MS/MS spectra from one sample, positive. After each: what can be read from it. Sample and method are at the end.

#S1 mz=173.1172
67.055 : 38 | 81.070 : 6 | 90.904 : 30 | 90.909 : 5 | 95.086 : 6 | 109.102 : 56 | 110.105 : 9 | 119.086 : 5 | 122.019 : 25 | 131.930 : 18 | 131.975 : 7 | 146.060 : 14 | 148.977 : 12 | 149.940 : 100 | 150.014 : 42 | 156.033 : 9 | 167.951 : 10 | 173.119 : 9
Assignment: Ion C9H17O3+, likely [M+H]+ of C9H16O3; structure open. Much of the strong signal is not assigned to this ion. Eluted at 2.6 min.

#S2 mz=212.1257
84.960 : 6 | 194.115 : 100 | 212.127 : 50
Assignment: Candidate ion formulas, none certain: C9H19NNaO3+ (score 0.24, explains 43%). Mass differences fit H2O to 194.115. Eluted at 2.6 min.

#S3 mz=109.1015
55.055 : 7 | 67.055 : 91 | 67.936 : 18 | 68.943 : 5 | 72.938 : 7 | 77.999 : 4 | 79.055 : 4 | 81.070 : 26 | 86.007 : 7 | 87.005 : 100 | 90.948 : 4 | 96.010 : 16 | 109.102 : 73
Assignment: The ion is C8H13+. Eluted at 2.6 min.

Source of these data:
Source: Rattus norvegicus
Acquired on: Q Exactive
Sample: time: time point 4; extract: methanol-water methanol-water (4:1); strain: Sprague Dawley; latitude and longitude as deposited: 42.06 N, 87.67 W; treatment: prebiotic diet (GOS and polydextrose); material: blood plasma; sleep: sleep deprivation; method: C18 reverse phase, positive mode, Q Exactive
Project: ONR Primary - Stool and Plasma
Tags: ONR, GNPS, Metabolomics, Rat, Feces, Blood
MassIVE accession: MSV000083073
